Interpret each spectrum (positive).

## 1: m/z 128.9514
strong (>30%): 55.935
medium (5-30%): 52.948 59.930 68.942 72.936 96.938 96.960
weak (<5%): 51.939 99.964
Likely inorganic or metal-containing ion. Confidence 0.80.

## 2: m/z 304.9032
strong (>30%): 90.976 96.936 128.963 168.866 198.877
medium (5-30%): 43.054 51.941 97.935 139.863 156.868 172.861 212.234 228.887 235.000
Likely inorganic or metal-containing ion. Confidence 0.80.

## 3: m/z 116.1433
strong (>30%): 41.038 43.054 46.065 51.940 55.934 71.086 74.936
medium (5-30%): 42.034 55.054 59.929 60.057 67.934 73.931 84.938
Ion C7H18N+, likely [M+H]+ of C7H17N; structure open. Class: Organonitrogen compounds. Confidence 0.90.
Candidates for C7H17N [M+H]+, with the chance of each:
- 10% N,N-dimethylpentan-1-amine, CCCCCN(C)C
- 90% something else
Peak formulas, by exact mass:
- m/z 41.038 C3H5+ (C4H13N lost)
- m/z 43.054 C3H7+ (C4H11N lost)
- m/z 46.065 C2H8N+ (C5H10 lost)
- m/z 55.054 C4H7+ (C3H11N lost)
- m/z 71.086 C5H11+ (C2H7N lost)

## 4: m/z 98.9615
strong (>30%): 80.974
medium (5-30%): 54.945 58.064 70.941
Likely inorganic or metal-containing ion. Confidence 0.80.

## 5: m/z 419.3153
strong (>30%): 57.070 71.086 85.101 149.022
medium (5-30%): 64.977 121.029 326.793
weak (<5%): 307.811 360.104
Tentative composition C26H43O4+. This spectrum alone may not be enough to confirm it. Confidence 0.76.
Peak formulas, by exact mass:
- m/z 57.070 C4H9+
- m/z 71.086 C5H11+
- m/z 85.101 C6H13+
- m/z 121.029 C7H5O2+

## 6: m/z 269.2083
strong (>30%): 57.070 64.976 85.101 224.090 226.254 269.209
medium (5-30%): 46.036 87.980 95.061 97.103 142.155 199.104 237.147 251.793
Low-mass fragments fit 85.101 C6H13+, 57.070 C4H9+. Formula: undetermined. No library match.

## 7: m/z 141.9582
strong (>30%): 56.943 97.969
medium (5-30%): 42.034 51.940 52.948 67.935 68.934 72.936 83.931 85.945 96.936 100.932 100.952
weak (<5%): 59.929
Likely inorganic or metal-containing ion. Confidence 0.80.

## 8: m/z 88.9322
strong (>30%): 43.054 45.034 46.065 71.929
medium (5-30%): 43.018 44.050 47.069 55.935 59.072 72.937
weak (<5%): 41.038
Likely iron adduct ion: FeHO2+. Confidence 0.97.

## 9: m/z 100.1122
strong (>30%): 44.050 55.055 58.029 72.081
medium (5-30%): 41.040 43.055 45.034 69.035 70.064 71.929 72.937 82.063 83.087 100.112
Tentative composition C6H14N+. This spectrum alone may not be enough to confirm it. Confidence 0.84.
Candidates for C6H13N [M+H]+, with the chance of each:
- 9% CC1CCCCN1
- 5% Cyclohexylamine, NC1CCCCC1
- 86% something else
Peak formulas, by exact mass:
- m/z 43.055 C3H7+ (C3H7N lost)
- m/z 44.050 C2H6N+ (C4H8 lost)
- m/z 55.055 C4H7+ (C2H7N lost)
- m/z 72.081 C4H10N+ (C2H4 lost)
- m/z 100.112 C6H14N+ precursor

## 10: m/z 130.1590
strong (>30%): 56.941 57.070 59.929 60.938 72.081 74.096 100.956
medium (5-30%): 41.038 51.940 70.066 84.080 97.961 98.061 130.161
The ion is C8H20N+. Much of the strong signal is not assigned to this ion.

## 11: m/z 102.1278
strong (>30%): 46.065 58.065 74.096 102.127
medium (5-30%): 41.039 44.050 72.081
Likely Triethylamine, CCN(CC)CC (C6H15N, [M+H]+). Class: Organonitrogen compounds. Confidence 0.80.
Candidates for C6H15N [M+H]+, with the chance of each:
- 80% Triethylamine, CCN(CC)CC
- 20% something else
Peak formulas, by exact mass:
- m/z 41.039 C3H5+ (C3H11N lost)
- m/z 44.050 C2H6N+ (C4H10 lost)
- m/z 46.065 C2H8N+ (C4H8 lost)
- m/z 58.065 C3H8N+ (C3H8 lost)
- m/z 72.081 C4H10N+ (C2H6 lost)
- m/z 74.096 C4H12N+ (C2H4 lost)
- m/z 102.127 C6H16N+ precursor

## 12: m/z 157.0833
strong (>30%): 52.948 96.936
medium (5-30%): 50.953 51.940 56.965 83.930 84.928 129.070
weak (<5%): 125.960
Likely inorganic or metal-containing ion. Confidence 0.80.

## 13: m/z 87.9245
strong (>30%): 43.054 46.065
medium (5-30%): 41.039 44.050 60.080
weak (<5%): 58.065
Formula: undetermined. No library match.

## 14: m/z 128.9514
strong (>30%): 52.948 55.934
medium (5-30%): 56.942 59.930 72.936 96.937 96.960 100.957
Likely inorganic or metal-containing ion. Confidence 0.80.

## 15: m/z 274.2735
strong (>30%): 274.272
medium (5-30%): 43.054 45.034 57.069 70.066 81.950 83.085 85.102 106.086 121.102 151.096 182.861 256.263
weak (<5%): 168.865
Ion C16H36NO2+, likely [M+H]+ of C16H35NO2; structure open. Confidence 0.82.
Candidates, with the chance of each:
- 17% Lauryldiethanolamine, CCCCCCCCCCCCN(CCO)CCO as [M+H]+
- 6% Palmitic acid, CCCCCCCCCCCCCCCC(=O)O as [M+NH4]+
- 6% Methyl pentadecanoate, CCCCCCCCCCCCCCC(=O)OC as [M+NH4]+
- 71% something else
Peak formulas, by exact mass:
- m/z 43.054 C3H7+
- m/z 45.034 C2H5O+
- m/z 57.069 C4H9+
- m/z 83.085 C6H11+
- m/z 85.102 C6H13+
- m/z 106.086 C4H12NO2+
- m/z 256.263 C16H34NO+ (H2O lost)
- m/z 274.272 C16H36NO2+ precursor

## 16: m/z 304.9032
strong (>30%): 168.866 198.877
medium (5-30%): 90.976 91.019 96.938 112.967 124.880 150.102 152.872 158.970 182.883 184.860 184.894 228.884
Likely inorganic or metal-containing ion. Confidence 0.80.

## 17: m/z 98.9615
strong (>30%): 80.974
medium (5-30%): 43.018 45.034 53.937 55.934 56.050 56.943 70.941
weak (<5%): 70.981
Likely inorganic or metal-containing ion. Confidence 0.80.

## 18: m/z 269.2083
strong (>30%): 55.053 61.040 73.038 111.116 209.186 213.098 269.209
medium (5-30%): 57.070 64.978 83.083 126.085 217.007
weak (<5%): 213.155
Low-mass fragments fit 57.070 C4H9+. Formula: undetermined. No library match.

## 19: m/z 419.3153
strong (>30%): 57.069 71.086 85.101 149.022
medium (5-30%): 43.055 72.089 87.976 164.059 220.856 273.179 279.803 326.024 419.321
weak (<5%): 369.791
Tentative composition C26H43O4+. This spectrum alone may not be enough to confirm it. Confidence 0.75.
Peak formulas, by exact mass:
- m/z 57.069 C4H9+
- m/z 71.086 C5H11+
- m/z 85.101 C6H13+

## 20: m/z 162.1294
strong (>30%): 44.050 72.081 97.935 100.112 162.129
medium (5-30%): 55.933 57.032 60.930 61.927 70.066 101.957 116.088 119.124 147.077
Losses from the precursor: HNCO to 119.124, C2H6O to 116.088. Low-mass fragments fit 100.112 C6H14N+, 72.081 C4H10N+, 44.050 C2H6N+. Formula: undetermined. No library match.

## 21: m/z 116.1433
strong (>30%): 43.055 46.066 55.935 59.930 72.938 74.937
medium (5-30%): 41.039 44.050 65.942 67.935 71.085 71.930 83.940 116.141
Ion C7H18N+, likely [M+H]+ of C7H17N; structure open. Much of the strong signal is not assigned to this ion.

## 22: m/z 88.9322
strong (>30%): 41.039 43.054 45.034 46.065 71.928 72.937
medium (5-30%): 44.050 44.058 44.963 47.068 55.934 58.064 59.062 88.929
Likely iron adduct ion: FeHO2+. Confidence 0.97.

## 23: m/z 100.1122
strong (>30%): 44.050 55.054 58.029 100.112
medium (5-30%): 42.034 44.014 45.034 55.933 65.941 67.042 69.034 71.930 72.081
Ion C6H14N+, likely [M+H]+ of C6H13N; structure open. Confidence 0.96.
Candidates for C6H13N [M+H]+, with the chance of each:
- 13% CC1CCCCN1
- 6% Cyclohexylamine, NC1CCCCC1
- 3% 2,5-dimethylpyrrolidine, CC1CCC(C)N1
- 78% something else
Peak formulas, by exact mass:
- m/z 42.034 C2H4N+ (C4H10 lost)
- m/z 44.050 C2H6N+ (C4H8 lost)
- m/z 55.054 C4H7+ (C2H7N lost)
- m/z 72.081 C4H10N+ (C2H4 lost)
- m/z 100.112 C6H14N+ precursor

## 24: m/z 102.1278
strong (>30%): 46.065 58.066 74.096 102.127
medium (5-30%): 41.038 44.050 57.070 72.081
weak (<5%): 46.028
Likely Triethylamine, CCN(CC)CC (C6H15N, [M+H]+). Class: Organonitrogen compounds. Confidence 0.80.
Candidates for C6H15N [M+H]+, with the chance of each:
- 80% Triethylamine, CCN(CC)CC
- 20% something else
Peak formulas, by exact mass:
- m/z 41.038 C3H5+ (C3H11N lost)
- m/z 44.050 C2H6N+ (C4H10 lost)
- m/z 46.065 C2H8N+ (C4H8 lost)
- m/z 57.070 C4H9+ (C2H7N lost)
- m/z 58.066 C3H8N+ (C3H8 lost)
- m/z 72.081 C4H10N+ (C2H6 lost)
- m/z 74.096 C4H12N+ (C2H4 lost)
- m/z 102.127 C6H16N+ precursor

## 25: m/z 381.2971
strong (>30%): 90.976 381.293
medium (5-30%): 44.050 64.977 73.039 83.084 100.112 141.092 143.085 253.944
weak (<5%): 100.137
Low-mass fragments fit 143.085 C11H11+, 100.112 C6H14N+, 44.050 C2H6N+. Formula: undetermined. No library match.

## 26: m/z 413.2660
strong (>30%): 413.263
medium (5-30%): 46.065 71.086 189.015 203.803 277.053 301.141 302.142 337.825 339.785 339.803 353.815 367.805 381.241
Tentatively Diisooctyl phthalate, CC(C)CCCCCOC(=O)c1ccccc1C(=O)OCCCCCC(C)C or a related isomer (C24H38O4, [M+Na]+).

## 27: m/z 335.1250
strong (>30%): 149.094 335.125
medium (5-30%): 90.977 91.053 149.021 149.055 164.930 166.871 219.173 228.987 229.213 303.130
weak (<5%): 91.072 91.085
Tentatively Benzyl butyl phthalate, CCCCOC(=O)c1ccccc1C(=O)OCc1ccccc1 or a related isomer (C19H20O4, [M+Na]+).

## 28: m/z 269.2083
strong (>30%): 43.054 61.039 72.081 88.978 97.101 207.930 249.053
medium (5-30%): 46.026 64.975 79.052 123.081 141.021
Low-mass fragments fit 43.054 C3H7+. Formula: undetermined. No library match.

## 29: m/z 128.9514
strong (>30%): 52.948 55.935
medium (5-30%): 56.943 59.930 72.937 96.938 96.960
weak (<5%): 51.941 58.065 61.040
Likely inorganic or metal-containing ion. Confidence 0.80.

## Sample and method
Organism or sample type: Homo sapiens
MS platform: 6545 Q-TOF LC/MS
Study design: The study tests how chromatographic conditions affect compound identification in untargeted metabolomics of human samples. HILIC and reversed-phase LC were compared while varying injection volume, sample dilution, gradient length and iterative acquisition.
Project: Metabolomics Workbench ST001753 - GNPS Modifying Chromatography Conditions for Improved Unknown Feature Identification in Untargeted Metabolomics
